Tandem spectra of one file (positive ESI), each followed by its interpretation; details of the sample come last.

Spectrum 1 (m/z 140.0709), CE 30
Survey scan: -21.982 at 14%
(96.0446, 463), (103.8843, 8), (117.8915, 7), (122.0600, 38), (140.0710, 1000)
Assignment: Likely formula C7H9NO2 ([M+H]+, ion C7H10NO2+). Confidence 0.86. Retention time: 378 s.
Peaks: 140.0710: precursor; 122.0600: C7H8NO+ (H2O lost); 96.0446: C5H6NO+ (C2H4O lost)
Possible structures for C7H9NO2 [M+H]+ (probability): 1-(2-hydroxyethyl)pyridin-2-one, O=c1ccccn1CCO, p=0.12; 5,6,7,7a-tetrahydro-4H-furo[3,2-b]pyridin-2-one, O=C1C=C2NCCCC2O1, p=0.04; none of these, p=0.84

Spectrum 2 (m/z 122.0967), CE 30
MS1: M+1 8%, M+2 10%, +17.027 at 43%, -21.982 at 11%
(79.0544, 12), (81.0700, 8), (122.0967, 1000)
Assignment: Ion formula C8H12N+; adduct and structure open. A better scan would help confirm this. Confidence 0.98. Retention time: 386 s.
Peaks: 122.0967: precursor; 81.0700: C6H9+ (C2H3N lost); 79.0544: C6H7+ (C2H5N lost)

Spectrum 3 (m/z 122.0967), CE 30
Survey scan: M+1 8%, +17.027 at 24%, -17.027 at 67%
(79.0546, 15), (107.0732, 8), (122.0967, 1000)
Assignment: Likely formula C8H11N ([M+H]+, ion C8H12N+). A better scan would help confirm this. Confidence 0.85. Retention time: 379 s.
Peaks: 122.0967: precursor; 107.0732: C7H9N+•; 79.0546: C6H7+ (C2H5N lost)
Possible structures for C8H11N [M+H]+ (probability): 2,4,6-Trimethylpyridine, Cc1cc(C)nc(C)c1, p=0.33; 2,6-Xylidine, Cc1cccc(C)c1N, p=0.06; none of these, p=0.61

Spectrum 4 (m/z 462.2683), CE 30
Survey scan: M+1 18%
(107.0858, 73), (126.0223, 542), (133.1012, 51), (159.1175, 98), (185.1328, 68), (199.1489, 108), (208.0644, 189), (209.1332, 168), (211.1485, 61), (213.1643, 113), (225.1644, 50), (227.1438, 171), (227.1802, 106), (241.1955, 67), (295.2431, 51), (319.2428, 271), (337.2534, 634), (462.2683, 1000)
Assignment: Ion formula probably C26H40NO4S+. Confidence 0.64. Retention time: 380 s.
Peaks: 462.2683: precursor; 337.2534: C24H33O+ (C2H7NO3S lost); 319.2428: C24H31+ (C2H9NO4S lost); 295.2431: C22H31+ (C4H9NO4S lost); 241.1955: C18H25+; 227.1802: C17H23+; 227.1438: C16H19O+; 225.1644: C17H21+; 213.1643: C16H21+; 211.1485: C16H19+; 209.1332: C16H17+; 208.0644: C7H14NO4S+; 199.1489: C15H19+; 185.1328: C14H17+; 159.1175: C12H15+; 133.1012: C10H13+; 126.0223: C2H8NO3S+; 107.0858: C8H11+

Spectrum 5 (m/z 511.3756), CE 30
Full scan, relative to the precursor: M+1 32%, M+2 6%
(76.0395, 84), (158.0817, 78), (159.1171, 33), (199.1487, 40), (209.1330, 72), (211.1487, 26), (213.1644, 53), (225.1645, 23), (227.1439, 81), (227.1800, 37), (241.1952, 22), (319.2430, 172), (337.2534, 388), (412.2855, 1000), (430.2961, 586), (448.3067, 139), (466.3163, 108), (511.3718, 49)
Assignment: Likely formula C28H47NO6 ([M+NH4]+, ion C28H51N2O6+). Class: Steroids and steroid derivatives. Confidence 0.84. Retention time: 387 s.
Peaks: 511.3718: precursor; 466.3163: C26H44NO6+ (C2H7N lost); 448.3067: C26H42NO5+ (C2H9NO lost); 430.2961: C26H40NO4+ (C2H11NO2 lost); 412.2855: C26H38NO3+ (C2H13NO3 lost); 227.1439: C16H19O+; 213.1644: C16H21+; 209.1330: C16H17+; 199.1487: C15H19+; 158.0817: C7H12NO3+; 76.0395: C2H6NO2+
Possible structures for C28H47NO6 [M+NH4]+ (probability): CCOC(=O)CNC(=O)CCC(C)C1CCC2C3C(O)CC4CC(O)CCC4(C)C3CC(O)C12C, p=0.30; none of these, p=0.70

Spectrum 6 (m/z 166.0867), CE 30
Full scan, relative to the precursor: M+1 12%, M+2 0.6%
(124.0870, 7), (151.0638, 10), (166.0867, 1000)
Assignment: Tentatively 4-(Dimethylamino)benzoic acid, CN(C)c1ccc(C(=O)O)cc1 (C9H11NO2, [M+H]+). Confidence 0.63. Retention time: 387 s.
Peaks: 166.0867: precursor; 151.0638: C8H9NO2+•
Possible structures for C9H11NO2 [M+H]+ (probability): 4-(Dimethylamino)benzoic acid, CN(C)c1ccc(C(=O)O)cc1, p=0.63; none of these, p=0.37

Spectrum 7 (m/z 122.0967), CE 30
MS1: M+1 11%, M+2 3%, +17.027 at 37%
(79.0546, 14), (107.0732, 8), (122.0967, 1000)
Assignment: Likely formula C8H11N ([M+H]+, ion C8H12N+). A better scan would help confirm this. Confidence 0.79. Retention time: 382 s.
Peaks: 122.0967: precursor; 107.0732: C7H9N+•; 79.0546: C6H7+ (C2H5N lost)
Possible structures for C8H11N [M+H]+ (probability): 2,4,6-Trimethylpyridine, Cc1cc(C)nc(C)c1, p=0.37; 2,6-Xylidine, Cc1cccc(C)c1N, p=0.05; none of these, p=0.58

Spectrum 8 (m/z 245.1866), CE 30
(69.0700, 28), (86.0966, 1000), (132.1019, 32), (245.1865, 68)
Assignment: Tentatively H-Leu-Ile-OH, CCC(C)C(NC(=O)C(N)CC(C)C)C(=O)O or a related isomer (C12H24N2O3, [M+H]+). Class: Carboxylic acids and derivatives. Confidence 0.52. Retention time: 381 s.
Peaks: 245.1865: precursor; 86.0966: C5H12N+ (C7H13NO3 lost)
Possible structures for C12H24N2O3 [M+H]+ (probability): Isoleucylisoleucine, CCC(C)C(N)C(=O)NC(C(=O)O)C(C)CC, p=0.06; Leucylleucine, CC(C)CC(N)C(=O)NC(CC(C)C)C(=O)O, p=0.05; H-Leu-Ile-OH, CCC(C)C(NC(=O)C(N)CC(C)C)C(=O)O, p=0.05; H-Ile-Leu-OH, CCC(C)C(N)C(=O)NC(CC(C)C)C(=O)O, p=0.04; none of these, p=0.80

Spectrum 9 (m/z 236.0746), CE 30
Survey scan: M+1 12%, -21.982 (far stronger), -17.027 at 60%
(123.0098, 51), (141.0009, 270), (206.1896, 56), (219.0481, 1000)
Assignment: Ion formula probably C12H14NO2S+. Confidence 0.88. Retention time: 388 s.
Peaks: 219.0481: C12H11O2S+ (NH3 lost); 141.0009: C6H5O2S+ (C6H9N lost)

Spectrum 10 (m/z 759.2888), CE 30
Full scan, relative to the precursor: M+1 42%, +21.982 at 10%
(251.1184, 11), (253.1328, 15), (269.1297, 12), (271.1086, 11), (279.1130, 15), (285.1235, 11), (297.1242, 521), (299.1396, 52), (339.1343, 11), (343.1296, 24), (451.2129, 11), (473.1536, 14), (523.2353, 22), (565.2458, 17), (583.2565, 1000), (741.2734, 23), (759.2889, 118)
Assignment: Ion formula probably C39H43N4O12+. Class: Tetrapyrroles and derivatives. A better scan would help confirm this. Confidence 0.77. Retention time: 388 s.
Peaks: 759.2889: precursor; 583.2565: C33H35N4O6+ (C6H8O6 lost); 299.1396: C17H19N2O3+; 297.1242: C17H17N2O3+

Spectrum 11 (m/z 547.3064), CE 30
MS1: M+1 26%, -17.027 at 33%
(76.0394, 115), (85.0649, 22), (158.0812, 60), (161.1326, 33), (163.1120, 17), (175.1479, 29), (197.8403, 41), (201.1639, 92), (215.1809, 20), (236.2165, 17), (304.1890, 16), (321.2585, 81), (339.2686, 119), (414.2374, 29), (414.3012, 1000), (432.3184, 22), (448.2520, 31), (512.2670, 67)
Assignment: Ion formula C26H47N2O8S+; adduct and structure open. Retention time: 387 s.

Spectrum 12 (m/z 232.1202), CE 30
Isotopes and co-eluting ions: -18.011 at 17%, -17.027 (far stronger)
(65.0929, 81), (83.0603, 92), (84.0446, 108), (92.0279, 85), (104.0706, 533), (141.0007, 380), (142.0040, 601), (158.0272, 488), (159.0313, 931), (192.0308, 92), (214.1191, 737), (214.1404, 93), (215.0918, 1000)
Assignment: Small ions: 84.0446 C4H6NO+, 83.0603 C4H7N2+. No formula scored well. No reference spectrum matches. Retention time: 387 s.

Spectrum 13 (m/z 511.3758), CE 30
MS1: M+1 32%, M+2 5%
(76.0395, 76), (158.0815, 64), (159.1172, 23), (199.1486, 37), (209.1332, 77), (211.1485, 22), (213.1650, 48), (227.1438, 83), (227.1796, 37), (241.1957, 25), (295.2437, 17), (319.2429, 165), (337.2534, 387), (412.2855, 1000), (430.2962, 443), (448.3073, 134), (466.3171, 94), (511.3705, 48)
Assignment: Likely formula C28H47NO6 ([M+NH4]+, ion C28H51N2O6+). Class: Steroids and steroid derivatives. Confidence 0.84. Retention time: 380 s.
Peaks: 511.3705: precursor; 466.3171: C26H44NO6+ (C2H7N lost); 448.3073: C26H42NO5+ (C2H9NO lost); 430.2962: C26H40NO4+ (C2H11NO2 lost); 412.2855: C26H38NO3+ (C2H13NO3 lost); 227.1438: C16H19O+; 213.1650: C16H21+; 209.1332: C16H17+; 158.0815: C7H12NO3+; 76.0395: C2H6NO2+
Possible structures for C28H47NO6 [M+NH4]+ (probability): CCOC(=O)CNC(=O)CCC(C)C1CCC2C3C(O)CC4CC(O)CCC4(C)C3CC(O)C12C, p=0.30; none of these, p=0.70

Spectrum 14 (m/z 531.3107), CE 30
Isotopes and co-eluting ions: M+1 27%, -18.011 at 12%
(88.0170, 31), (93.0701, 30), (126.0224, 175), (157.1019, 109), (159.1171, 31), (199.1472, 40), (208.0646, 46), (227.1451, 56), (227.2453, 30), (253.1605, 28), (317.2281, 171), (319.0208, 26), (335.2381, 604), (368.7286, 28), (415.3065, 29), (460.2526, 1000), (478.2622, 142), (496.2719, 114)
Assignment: Tentatively CC(CCC(=O)NCCS(=O)(=O)O)C1CCC2C3C(O)CC4CC(=O)CCC4(C)C3CC(O)C12C or a related isomer (C26H43NO7S, [M+NH4]+). Class: Steroids and steroid derivatives. Confidence 0.64. Retention time: 381 s.
Peaks: 478.2622: C26H40NO5S+ (2 H2O + NH3 lost); 460.2526: C26H38NO4S+ (H9NO3 lost); 317.2281: C24H29+; 208.0646: C7H14NO4S+; 157.1019: C12H13+; 126.0224: C2H8NO3S+

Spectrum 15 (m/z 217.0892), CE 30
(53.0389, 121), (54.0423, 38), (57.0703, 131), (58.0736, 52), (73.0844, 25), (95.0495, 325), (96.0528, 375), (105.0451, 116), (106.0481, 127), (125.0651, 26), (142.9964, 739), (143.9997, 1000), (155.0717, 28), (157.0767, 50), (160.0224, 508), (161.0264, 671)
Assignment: Likely magnesium adduct ion: MgC4H16N3O4Na+. Confidence 0.55. Retention time: 385 s.

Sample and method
Sample origin: Homo sapiens
Instrument: Thermo Q Exactive Plus Orbitrap
Material: jejunum lumen supernatant
Method: HILIC, positive mode
Time: time point 15
Run details: factor: Time point 15
Project: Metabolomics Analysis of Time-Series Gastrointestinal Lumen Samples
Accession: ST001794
